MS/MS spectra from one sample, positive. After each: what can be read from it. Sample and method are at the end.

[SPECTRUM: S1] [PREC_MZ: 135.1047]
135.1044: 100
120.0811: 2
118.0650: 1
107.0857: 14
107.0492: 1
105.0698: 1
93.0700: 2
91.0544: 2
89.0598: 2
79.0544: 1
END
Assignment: By mass alone: 120.0811 C8H10N+, 107.0857 C8H11+, 93.0700 C7H9+, 91.0544 C7H7+, 79.0544 C6H7+. Formula: undetermined. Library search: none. RT 51 s.

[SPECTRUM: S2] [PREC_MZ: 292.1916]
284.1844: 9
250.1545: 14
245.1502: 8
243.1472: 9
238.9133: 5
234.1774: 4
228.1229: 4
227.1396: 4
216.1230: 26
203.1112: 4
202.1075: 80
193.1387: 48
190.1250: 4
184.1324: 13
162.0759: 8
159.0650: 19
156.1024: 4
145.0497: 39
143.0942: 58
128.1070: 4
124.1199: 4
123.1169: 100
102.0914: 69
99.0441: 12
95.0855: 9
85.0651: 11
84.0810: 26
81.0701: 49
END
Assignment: By mass alone: 123.1169 C9H15+, 102.0914 C5H12NO+, 85.0651 C5H9O+, 84.0810 C5H10N+, 81.0701 C6H9+. Formula: undetermined. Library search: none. RT 234 s.

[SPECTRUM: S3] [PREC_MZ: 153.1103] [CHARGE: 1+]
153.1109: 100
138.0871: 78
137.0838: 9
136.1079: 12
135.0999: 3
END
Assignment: Composition C9H14NO+; not identified further. What was isolated is the M+1 isotope of that ion. RT 54 s.

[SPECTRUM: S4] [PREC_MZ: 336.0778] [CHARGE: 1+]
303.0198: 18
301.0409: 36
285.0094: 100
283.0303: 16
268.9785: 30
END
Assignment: Reads as siloxane background ion. Confidence 0.95. RT 166 s.

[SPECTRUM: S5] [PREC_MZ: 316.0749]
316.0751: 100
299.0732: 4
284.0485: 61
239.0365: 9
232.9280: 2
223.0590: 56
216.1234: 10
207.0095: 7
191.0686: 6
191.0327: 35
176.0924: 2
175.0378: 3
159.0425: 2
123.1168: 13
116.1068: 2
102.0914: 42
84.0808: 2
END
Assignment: Losses from the precursor: CH4O to 284.0485. Likely Oxfendazole, COC(=O)Nc1nc2ccc([S+]([O-])c3ccccc3)cc2[nH]1 (C15H13N3O3S, [M+H]+). RT 157 s.

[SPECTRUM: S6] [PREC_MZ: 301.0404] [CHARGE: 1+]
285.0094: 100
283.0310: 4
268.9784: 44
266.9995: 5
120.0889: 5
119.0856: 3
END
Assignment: Reads as siloxane background ion. Confidence 0.95. RT 166 s.

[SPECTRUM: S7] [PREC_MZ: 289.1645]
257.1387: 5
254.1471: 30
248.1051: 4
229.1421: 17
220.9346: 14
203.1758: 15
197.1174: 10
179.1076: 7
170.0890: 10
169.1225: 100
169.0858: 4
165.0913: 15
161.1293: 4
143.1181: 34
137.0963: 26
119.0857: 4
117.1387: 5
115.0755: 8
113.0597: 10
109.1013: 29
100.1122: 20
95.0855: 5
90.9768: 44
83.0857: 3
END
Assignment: Losses from the precursor: C6H12O6 to 109.1013. Best ion formula, uncertain: C14H25O6+. Another ion of the same compound would help confirm this. RT 241 s.

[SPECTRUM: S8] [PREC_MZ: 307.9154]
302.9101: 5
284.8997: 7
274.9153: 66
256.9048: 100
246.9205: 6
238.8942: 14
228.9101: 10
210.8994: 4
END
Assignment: Reads as inorganic or metal-containing ion. Confidence 0.80. RT 23 s.

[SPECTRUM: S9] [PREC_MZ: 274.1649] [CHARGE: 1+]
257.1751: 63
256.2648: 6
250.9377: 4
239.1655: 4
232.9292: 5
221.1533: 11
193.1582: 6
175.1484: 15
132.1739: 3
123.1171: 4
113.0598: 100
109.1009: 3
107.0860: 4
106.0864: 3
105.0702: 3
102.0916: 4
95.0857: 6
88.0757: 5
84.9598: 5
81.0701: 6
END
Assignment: Best ion formula, uncertain: C13H24NO5+. This scan alone may not settle the call. Confidence 0.80. RT 233 s.

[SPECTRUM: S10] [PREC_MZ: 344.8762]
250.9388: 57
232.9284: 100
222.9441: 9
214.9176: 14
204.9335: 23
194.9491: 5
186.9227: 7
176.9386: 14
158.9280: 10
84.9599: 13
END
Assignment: Reads as inorganic or metal-containing ion. Confidence 0.80. RT 24 s.

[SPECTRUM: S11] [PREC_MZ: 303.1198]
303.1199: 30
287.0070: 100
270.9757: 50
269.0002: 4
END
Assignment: Best ion formula, uncertain: C15H20NaO5+. This scan alone may not settle the call. Some main peaks are unassigned, so the spectrum may be mixed. RT 179 s.

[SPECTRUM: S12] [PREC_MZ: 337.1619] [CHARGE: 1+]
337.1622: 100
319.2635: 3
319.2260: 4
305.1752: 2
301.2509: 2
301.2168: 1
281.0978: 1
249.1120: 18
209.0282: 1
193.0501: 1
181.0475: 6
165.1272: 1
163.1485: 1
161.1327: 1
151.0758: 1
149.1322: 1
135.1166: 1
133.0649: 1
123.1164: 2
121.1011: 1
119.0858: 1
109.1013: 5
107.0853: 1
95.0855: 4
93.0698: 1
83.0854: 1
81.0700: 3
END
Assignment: Assigned ions: 249.1120 C14H17O4+, 181.0475 C7H10NaO4+. Best ion formula, uncertain: C16H26NaO6+. Confidence 0.59. RT 287 s.

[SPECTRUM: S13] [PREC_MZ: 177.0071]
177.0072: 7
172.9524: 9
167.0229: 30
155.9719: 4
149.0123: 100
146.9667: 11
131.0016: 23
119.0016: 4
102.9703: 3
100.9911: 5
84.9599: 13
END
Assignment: Reads as metal adduct ion. Confidence 0.88. RT 22 s.

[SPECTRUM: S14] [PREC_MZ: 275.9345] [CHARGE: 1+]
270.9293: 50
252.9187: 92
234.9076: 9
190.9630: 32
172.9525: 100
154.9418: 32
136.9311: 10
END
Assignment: Reads as inorganic or metal-containing ion. Confidence 0.80. RT 24 s.

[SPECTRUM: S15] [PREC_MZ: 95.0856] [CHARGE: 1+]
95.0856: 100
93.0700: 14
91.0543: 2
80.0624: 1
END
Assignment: Composition C7H11+; not identified further. RT 140 s.

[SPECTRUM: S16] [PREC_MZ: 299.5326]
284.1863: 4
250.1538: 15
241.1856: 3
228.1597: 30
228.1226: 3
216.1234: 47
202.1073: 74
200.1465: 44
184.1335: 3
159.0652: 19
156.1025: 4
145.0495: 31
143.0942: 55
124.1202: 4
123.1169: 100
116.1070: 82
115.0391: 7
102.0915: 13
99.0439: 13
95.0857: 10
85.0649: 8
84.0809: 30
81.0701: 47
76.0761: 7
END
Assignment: By mass alone: 95.0857 C7H11+, 85.0649 C5H9O+, 84.0809 C5H10N+, 81.0701 C6H9+, 76.0761 C3H10NO+. Formula: undetermined. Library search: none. RT 181 s.

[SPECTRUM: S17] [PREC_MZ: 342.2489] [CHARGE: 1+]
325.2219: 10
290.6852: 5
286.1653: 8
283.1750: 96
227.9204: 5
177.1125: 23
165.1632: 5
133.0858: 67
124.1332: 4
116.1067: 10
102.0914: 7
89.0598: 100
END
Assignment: Losses from the precursor: C3H9N to 283.1750. Peaks explained: 283.1750 C12H27O7+, 89.0598 C4H9O2+. Likely CC(C)OCCOCCOCCOCCOCCOCCO (C15H32O7, [M+NH4]+). Likely class: Organooxygen compounds. Confidence 0.76. RT 148 s.
Ranked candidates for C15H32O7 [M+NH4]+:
  CC(C)OCCOCCOCCOCCOCCOCCO (76%)
  none of these (24%)

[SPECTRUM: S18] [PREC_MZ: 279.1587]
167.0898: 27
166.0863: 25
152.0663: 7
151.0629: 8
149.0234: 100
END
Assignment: Tentatively Dibutyl phthalate, CCCCOC(=O)c1ccccc1C(=O)OCCCC or a related isomer (C16H22O4, [M+H]+). Likely class: Benzene and substituted derivatives. Confidence 0.52. RT 378 s.
Ranked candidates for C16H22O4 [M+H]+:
  Dibutyl phthalate, CCCCOC(=O)c1ccccc1C(=O)OCCCC (52%)
  Diisobutyl phthalate, CC(C)COC(=O)c1ccccc1C(=O)OCC(C)C (3%)
  none of these (45%)

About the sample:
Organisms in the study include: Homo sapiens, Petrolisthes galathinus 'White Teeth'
Mass spectrometer: Q Exactive
Preparation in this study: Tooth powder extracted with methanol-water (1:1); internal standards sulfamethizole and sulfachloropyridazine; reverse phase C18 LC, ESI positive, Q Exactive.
Sample: extract: methanol-water (1:1); method: C18 reverse phase, ESI positive, Q Exactive
Dataset: phase2 1000 teeth
Keywords: Teeth, Stains
Repository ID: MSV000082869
